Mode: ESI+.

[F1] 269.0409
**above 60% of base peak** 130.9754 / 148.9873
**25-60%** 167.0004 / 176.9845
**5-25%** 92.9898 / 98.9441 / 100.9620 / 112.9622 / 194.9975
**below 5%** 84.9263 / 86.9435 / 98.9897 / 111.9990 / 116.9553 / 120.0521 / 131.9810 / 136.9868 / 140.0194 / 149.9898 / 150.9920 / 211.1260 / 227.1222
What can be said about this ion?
Likely inorganic or metal-containing ion. Elutes at 2.1 min.

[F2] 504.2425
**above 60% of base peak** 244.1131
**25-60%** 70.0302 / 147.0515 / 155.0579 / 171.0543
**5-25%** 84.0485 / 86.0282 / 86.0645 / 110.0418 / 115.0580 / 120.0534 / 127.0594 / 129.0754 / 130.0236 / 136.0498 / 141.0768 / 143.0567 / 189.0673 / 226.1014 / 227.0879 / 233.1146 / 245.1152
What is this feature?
Low-mass fragments fit 141.0768 C5H9N4O+. No formula scored well. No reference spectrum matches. Elutes at 2.6 min.

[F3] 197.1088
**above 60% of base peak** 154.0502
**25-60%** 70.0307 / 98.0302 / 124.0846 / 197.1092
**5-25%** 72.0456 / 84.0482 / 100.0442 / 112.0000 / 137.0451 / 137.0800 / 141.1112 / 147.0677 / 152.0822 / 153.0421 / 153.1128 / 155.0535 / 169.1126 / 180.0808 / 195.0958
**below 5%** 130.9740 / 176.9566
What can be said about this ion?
Losses from the precursor: CO to 169.1126. No formula scored well. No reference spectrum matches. Elutes at 2.3 min.

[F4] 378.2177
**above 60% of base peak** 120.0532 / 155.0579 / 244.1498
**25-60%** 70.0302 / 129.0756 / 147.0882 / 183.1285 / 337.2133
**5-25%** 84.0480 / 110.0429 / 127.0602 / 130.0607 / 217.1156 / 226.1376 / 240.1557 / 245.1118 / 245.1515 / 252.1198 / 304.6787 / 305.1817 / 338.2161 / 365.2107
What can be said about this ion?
No formula scored well. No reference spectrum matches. Elutes at 2.8 min.

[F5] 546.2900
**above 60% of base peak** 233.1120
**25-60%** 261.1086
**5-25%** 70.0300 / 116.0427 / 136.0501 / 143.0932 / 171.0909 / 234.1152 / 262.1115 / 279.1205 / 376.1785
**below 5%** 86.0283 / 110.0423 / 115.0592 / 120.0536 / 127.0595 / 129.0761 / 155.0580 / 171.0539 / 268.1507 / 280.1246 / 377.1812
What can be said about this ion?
Low-mass fragments fit 143.0932 C5H11N4O+, 136.0501 C6H6N3O+. No formula scored well. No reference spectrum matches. Elutes at 2.7 min.

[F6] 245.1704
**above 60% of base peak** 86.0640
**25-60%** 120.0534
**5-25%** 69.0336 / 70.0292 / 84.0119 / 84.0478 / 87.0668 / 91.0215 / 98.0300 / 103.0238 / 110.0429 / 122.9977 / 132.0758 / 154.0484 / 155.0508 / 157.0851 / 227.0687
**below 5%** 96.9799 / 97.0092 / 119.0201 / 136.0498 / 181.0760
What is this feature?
Low-mass fragments fit 70.0292 C3H4NO+. No formula scored well. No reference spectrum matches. Elutes at 2.5 min.

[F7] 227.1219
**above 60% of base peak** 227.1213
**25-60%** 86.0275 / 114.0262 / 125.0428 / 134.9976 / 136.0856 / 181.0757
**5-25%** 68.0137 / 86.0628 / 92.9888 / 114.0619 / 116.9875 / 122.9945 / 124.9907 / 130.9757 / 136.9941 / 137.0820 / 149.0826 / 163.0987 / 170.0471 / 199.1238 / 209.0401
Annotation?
No formula scored well. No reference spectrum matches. Elutes at 2.1 min.

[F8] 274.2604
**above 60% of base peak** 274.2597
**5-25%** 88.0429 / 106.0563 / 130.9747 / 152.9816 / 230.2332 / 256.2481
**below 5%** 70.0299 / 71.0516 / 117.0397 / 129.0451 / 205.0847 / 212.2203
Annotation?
Losses from the precursor: H2O to 256.2481. No formula scored well. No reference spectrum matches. Elutes at 4.2 min.

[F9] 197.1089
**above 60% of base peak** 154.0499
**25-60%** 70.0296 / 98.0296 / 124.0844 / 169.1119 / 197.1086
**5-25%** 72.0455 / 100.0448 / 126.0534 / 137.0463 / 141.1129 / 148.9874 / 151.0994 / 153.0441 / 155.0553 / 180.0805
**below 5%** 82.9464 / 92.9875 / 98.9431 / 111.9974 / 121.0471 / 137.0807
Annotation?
No formula scored well. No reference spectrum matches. Elutes at 3.9 min.

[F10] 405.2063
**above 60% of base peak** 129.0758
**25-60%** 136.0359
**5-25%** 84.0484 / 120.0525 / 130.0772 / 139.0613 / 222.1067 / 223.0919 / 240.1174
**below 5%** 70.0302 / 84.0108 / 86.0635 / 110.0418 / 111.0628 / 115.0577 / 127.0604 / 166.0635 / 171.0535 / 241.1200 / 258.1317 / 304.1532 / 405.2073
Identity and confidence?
Reads as magnesium adduct ion (MgC14H34N2O8Na+). Elutes at 2.4 min.

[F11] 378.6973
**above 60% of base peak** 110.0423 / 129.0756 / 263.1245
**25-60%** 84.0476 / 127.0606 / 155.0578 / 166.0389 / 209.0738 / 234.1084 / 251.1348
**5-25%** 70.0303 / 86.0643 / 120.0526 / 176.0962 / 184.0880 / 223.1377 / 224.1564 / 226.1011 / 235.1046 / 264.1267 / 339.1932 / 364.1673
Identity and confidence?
No formula scored well. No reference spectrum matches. Elutes at 2.6 min.

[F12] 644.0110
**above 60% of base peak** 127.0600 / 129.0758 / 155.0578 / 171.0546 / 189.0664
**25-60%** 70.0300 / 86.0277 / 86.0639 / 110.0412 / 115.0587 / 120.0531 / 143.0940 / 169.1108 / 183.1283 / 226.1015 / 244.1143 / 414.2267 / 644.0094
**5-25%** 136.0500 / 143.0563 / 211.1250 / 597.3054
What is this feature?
Low-mass fragments fit 136.0500 C6H6N3O+. No formula scored well. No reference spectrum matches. Elutes at 2.8 min.

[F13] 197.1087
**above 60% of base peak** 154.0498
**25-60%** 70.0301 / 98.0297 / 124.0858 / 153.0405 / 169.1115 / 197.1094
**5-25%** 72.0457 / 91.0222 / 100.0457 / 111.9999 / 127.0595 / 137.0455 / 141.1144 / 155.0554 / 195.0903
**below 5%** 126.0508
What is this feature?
No formula scored well. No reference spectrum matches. Elutes at 3.3 min.

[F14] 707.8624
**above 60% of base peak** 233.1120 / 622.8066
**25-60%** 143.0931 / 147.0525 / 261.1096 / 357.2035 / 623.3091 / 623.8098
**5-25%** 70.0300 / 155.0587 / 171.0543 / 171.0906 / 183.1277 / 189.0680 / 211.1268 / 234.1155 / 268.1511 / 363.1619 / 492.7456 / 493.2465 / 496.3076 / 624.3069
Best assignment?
Low-mass fragments fit 143.0931 C5H11N4O+. No formula scored well. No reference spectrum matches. Elutes at 2.8 min.

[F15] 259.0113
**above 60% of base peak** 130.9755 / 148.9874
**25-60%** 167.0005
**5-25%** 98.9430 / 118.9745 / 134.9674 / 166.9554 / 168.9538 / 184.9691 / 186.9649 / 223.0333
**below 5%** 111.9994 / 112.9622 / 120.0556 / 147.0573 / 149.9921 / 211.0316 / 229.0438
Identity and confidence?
Likely inorganic or metal-containing ion. This scan alone may not settle the call. Elutes at 4.1 min.

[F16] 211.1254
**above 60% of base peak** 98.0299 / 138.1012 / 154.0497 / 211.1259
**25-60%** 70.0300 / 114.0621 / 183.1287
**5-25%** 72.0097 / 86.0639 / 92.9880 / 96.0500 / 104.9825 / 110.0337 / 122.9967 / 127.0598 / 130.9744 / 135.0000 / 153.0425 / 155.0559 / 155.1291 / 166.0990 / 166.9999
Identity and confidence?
No formula scored well. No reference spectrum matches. Elutes at 3.3 min.

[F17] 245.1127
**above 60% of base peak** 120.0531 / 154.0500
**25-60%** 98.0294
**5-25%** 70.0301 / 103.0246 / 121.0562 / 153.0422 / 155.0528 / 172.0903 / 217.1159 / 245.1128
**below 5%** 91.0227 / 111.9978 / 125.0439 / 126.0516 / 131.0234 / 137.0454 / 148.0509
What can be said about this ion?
Losses from the precursor: C3H9NO2 to 154.0500. Low-mass fragments fit 154.0500 C7H8NO3+. No formula scored well. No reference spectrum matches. Elutes at 2.9 min.

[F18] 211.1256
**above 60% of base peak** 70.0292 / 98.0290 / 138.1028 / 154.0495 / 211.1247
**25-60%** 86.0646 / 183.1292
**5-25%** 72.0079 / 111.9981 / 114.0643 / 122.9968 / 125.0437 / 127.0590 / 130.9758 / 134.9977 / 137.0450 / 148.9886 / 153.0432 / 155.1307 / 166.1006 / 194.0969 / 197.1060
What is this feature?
Losses from the precursor: CO to 183.1292. No formula scored well. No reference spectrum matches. Elutes at 3.9 min.

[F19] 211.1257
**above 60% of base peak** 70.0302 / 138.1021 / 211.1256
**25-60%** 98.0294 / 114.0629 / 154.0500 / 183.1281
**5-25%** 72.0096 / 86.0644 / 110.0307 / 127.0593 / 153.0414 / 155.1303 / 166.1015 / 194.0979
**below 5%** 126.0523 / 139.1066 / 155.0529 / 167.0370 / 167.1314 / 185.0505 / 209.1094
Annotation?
Losses from the precursor: NH3 to 194.0979. No formula scored well. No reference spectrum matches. Elutes at 2.7 min.

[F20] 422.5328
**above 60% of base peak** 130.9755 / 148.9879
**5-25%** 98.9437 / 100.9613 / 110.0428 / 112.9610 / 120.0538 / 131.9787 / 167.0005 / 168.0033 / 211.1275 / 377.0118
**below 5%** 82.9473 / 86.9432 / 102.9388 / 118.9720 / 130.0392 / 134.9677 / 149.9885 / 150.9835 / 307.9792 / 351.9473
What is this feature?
Likely inorganic or metal-containing ion. Elutes at 4.0 min.

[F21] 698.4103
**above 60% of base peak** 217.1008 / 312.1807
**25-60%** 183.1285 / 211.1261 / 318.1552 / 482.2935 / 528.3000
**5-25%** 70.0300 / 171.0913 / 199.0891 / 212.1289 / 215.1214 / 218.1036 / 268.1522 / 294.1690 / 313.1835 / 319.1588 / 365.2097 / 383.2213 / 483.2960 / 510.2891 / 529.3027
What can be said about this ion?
Low-mass fragments fit 171.0913 C11H11N2+. No formula scored well. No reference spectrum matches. Elutes at 2.7 min.

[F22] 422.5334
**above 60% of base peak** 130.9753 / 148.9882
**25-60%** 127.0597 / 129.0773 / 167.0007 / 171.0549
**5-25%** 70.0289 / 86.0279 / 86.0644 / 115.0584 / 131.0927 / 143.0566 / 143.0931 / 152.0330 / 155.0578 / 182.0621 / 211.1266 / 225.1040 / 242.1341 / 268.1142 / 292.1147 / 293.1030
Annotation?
Likely inorganic or metal-containing ion. This scan alone may not settle the call. Elutes at 2.4 min.

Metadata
Organism listed for the study: Skin microbe isolates
Instrument: impact HD
Preparation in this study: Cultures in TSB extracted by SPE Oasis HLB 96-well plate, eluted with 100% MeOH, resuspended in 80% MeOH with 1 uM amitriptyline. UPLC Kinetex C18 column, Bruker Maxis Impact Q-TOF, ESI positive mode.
Material: culture extract of skin isolate
Medium: TSB
Extract: SPE HLB, 100% MeOH elution
Setting: human skin isolate
Study: Human Skin Microbiome Isolates
Keywords: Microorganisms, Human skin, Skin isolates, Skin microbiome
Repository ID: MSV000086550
